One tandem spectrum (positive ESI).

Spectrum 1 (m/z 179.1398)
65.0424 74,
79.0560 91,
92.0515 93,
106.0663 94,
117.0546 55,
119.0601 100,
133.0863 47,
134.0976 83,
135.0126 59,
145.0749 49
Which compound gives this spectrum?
No formula scored well. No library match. It comes off at 2099 s.

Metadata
Source given for the study: vinegar
Mass spectrometer: Agilent 5977B,  TripleTOF5600
Material: commercial vinegar
Project: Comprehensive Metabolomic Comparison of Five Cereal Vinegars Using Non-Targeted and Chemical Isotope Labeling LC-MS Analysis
